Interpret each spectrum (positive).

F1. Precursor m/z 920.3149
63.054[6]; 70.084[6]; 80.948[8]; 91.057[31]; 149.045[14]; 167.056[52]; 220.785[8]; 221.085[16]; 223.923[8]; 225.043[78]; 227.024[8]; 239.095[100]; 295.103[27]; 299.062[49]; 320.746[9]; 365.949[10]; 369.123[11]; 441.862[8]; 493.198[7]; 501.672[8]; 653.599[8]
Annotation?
Reads as siloxane background ion. RT = 4.8 min

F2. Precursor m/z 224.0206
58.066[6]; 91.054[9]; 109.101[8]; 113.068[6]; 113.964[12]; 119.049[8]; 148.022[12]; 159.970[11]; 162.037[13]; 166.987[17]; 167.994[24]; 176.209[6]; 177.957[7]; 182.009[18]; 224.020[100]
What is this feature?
Tentative composition C10H10NOS2+. RT = 4.7 min.
Possible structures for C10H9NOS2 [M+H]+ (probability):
- 34% 1-(1,3-benzothiazol-2-ylsulfanyl)propan-2-one, CC(=O)CSc1nc2ccccc2s1
- 66% not listed
Peaks:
- 91.054 C7H7+ loss of C3H3NOS2
- 119.049 C8H7O+ loss of C2H3NS2
- 148.022 C8H6NS+ loss of C2H4OS
- 162.037 C9H8NS+ loss of CH2OS
- 166.987 C7H5NS2+•
- 167.994 C7H6NS2+ loss of C3H4O
- 182.009 C8H8NS2+ loss of C2H2O
- 224.020 C10H10NOS2+ precursor

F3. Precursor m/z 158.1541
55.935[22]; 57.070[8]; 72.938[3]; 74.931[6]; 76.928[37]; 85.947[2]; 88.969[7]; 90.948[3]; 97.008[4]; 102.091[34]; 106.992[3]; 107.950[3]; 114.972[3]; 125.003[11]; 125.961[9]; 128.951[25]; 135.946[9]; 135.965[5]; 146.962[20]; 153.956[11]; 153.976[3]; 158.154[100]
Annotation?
C9H20NO+; most likely C9H19NO as [M+H]+. No structure assigned. RT = 4.5 min

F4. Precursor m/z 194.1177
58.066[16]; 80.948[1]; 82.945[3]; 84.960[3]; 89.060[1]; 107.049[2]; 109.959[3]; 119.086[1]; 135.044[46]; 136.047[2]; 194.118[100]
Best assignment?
C11H16NO2+; most likely C11H16NO2 as [M]+. No structure assigned. RT = 4.7 min.
Possible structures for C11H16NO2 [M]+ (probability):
- 54% (4-carboxyphenyl)methyl-trimethylazanium, C[N+](C)(C)Cc1ccc(C(=O)O)cc1
- 6% (3-carboxyphenyl)methyl-trimethylazanium, C[N+](C)(C)Cc1cccc(C(=O)O)c1
- 40% not listed
Peaks:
- 58.066 C3H8N+ loss of C8H8O2
- 107.049 C7H7O+ loss of C4H9NO
- 135.044 C8H7O2+ loss of C3H9N
- 194.118 C11H16NO2+ precursor

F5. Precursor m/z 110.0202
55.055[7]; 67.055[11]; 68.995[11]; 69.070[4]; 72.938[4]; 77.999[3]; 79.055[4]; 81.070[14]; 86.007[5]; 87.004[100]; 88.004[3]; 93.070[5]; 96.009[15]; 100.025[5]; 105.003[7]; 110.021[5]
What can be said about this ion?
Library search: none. No confident formula. RT = 4.4 min

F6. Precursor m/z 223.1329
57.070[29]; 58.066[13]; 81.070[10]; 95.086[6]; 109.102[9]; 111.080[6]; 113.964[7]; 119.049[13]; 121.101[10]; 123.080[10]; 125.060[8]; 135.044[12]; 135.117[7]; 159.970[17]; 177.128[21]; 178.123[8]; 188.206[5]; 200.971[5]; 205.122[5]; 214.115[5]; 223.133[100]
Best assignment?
C13H19O3+; most likely C13H18O3 as [M+H]+. No structure assigned. RT = 4.6 min.
Peaks:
- 57.070 C4H9+ loss of C9H10O3
- 81.070 C6H9+ loss of C7H10O3
- 95.086 C7H11+ loss of C6H8O3
- 109.102 C8H13+ loss of C5H6O3
- 111.080 C7H11O+ loss of C6H8O2
- 119.049 C8H7O+ loss of C5H12O2
- 121.101 C9H13+ loss of C4H6O3
- 123.080 C8H11O+ loss of C5H8O2
- 125.060 C7H9O2+ loss of C6H10O
- 135.044 C8H7O2+ loss of C5H12O
- 135.117 C10H15+ loss of C3H4O3
- 177.128 C12H17O+ loss of CH2O2
- 205.122 C13H17O2+ loss of H2O
- 223.133 C13H19O3+ precursor

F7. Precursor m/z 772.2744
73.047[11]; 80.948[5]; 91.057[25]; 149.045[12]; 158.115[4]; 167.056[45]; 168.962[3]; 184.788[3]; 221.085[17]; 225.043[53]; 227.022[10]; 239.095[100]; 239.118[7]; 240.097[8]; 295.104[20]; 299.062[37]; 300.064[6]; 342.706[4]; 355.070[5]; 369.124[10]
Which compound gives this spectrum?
Reads as siloxane background ion. RT = 4.8 min

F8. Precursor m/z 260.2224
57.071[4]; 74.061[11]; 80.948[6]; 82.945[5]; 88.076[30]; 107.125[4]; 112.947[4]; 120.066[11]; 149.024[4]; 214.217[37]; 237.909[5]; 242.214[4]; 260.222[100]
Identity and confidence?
C14H30NO3+; most likely C14H29NO3 as [M+H]+. No structure assigned. RT = 4.3 min.
Possible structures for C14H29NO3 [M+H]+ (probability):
- 7% CCCCCCCCCCN(CCO)CC(=O)O (in silico)
- 4% CCCCCCCCCCNC(C(=O)O)C(C)O
- 89% not listed
Peaks:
- 57.071 C4H9+
- 74.061 C3H8NO+ loss of C11H22O2
- 88.076 C4H10NO+ loss of C10H20O2
- 120.066 C4H10NO3+ loss of C10H20
- 214.217 C13H28NO+ loss of CH2O2
- 260.222 C14H30NO3+ precursor

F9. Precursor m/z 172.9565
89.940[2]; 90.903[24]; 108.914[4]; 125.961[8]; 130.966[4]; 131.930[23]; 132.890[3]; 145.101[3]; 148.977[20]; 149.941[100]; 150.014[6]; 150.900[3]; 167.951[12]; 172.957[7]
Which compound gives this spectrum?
Reads as inorganic or metal-containing ion. RT = 4.8 min

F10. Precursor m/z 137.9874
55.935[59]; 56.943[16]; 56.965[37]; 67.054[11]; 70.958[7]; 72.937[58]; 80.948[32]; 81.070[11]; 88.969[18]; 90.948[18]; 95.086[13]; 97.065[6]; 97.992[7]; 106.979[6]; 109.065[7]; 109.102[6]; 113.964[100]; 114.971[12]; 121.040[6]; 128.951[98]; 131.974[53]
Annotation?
Reads as inorganic or metal-containing ion. RT = 4.6 min

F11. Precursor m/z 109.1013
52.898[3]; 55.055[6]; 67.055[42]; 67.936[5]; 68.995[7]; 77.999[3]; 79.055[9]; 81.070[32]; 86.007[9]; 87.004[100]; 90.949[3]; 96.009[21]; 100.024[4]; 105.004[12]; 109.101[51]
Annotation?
The ion is C8H13+. A better scan would help confirm this. RT = 4.8 min

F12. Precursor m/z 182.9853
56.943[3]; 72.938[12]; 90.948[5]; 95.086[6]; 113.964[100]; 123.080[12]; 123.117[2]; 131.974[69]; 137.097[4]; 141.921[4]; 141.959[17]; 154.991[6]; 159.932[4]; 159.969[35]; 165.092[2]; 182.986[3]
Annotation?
Reads as inorganic or metal-containing ion. RT = 4.6 min

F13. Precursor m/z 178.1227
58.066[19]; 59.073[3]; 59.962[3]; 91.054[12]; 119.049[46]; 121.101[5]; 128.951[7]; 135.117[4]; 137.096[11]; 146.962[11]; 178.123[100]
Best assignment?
C11H16NO+; most likely C11H16NO as [M]+. No structure assigned. RT = 4.6 min.
Possible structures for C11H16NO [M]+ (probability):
- 18% (2-formylphenyl)methyl-trimethylazanium, C[N+](C)(C)Cc1ccccc1C=O
- 14% trimethyl(phenacyl)azanium, C[N+](C)(C)CC(=O)c1ccccc1
- 12% (3-formylphenyl)methyl-trimethylazanium, C[N+](C)(C)Cc1cccc(C=O)c1
- 10% (4-formylphenyl)methyl-trimethylazanium, C[N+](C)(C)Cc1ccc(C=O)cc1
- 46% not listed
Peaks:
- 58.066 C3H8N+ loss of C8H8O
- 91.054 C7H7+ loss of C4H9NO
- 119.049 C8H7O+ loss of C3H9N
- 121.101 C9H13+ loss of C2H3NO
- 135.117 C10H15+ loss of HNCO
- 137.096 C9H13O+ loss of C2H3N
- 178.123 C11H16NO+ precursor

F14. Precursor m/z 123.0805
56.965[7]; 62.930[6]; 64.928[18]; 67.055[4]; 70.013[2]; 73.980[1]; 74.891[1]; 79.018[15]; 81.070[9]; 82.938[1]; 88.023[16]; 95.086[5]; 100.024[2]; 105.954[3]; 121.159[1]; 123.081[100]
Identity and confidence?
C8H11O+; most likely C8H10O as [M+H]+. No structure assigned. RT = 4.7 min

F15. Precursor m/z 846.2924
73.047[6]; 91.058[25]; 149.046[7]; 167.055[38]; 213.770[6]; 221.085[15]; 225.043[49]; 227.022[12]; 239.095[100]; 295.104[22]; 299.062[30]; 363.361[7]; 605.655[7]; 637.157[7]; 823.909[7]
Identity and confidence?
Reads as siloxane background ion. RT = 4.4 min

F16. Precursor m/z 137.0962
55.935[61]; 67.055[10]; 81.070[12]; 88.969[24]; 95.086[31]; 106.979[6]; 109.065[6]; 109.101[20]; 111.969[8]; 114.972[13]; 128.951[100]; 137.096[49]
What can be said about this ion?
Tentative composition C9H13O+. Much of the strong signal is not assigned to this ion. RT = 4.6 min

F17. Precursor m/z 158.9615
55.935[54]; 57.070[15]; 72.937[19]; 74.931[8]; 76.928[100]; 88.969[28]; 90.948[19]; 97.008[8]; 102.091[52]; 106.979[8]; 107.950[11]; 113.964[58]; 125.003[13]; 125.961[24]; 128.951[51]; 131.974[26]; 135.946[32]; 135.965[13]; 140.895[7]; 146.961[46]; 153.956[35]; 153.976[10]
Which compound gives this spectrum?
Reads as inorganic or metal-containing ion. RT = 4.5 min

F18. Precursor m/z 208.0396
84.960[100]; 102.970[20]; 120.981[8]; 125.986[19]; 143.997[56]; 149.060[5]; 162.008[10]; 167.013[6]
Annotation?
Reads as calcium adduct ion (CaC7H10N3O2+). RT = 4.8 min

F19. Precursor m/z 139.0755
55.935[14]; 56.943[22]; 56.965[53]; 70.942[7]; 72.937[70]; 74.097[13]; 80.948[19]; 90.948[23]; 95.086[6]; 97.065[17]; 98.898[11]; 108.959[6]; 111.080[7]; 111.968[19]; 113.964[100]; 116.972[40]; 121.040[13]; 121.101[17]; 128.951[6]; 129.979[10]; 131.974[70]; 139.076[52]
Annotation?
C8H11O2+; most likely C8H10O2 as [M+H]+. No structure assigned. Much of the strong signal is not assigned to this ion. RT = 4.5 min

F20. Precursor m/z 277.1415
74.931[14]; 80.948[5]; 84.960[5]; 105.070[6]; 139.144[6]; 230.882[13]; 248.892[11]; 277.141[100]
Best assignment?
Tentative composition C14H22NaO4+. A better scan would help confirm this. RT = 4.7 min

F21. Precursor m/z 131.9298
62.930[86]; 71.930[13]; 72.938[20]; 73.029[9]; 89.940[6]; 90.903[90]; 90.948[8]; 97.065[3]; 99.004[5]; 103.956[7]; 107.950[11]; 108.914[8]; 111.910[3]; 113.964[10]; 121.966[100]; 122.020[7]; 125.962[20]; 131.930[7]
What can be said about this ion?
Reads as inorganic or metal-containing ion. RT = 4.3 min

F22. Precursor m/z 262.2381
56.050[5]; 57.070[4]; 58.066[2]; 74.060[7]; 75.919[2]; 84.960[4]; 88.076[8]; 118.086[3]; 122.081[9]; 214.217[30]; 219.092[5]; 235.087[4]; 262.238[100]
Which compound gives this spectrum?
Tentatively N,N-bis(2-hydroxyethyl)decan-1-amine oxide, CCCCCCCCCC[N+]([O-])(CCO)CCO or a related isomer (C14H31NO3, [M+H]+). RT = 4.4 min.
Possible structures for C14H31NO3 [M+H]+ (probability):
- 63% N,N-bis(2-hydroxyethyl)decan-1-amine oxide, CCCCCCCCCC[N+]([O-])(CCO)CCO
- 37% not listed
Peaks:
- 56.050 C3H6N+
- 57.070 C4H9+
- 58.066 C3H8N+
- 74.060 C3H8NO+ loss of C11H24O2
- 88.076 C4H10NO+ loss of C10H22O2
- 118.086 C5H12NO2+ loss of C9H20O
- 122.081 C4H12NO3+ loss of C10H20
- 214.217 C13H28NO+ loss of CH4O2
- 262.238 C14H32NO3+ precursor

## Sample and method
Instrument: Q Exactive
Preparation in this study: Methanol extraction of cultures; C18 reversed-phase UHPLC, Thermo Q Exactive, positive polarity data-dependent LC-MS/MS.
Run type: medium control
Project: Cheese culture extracts 20190516
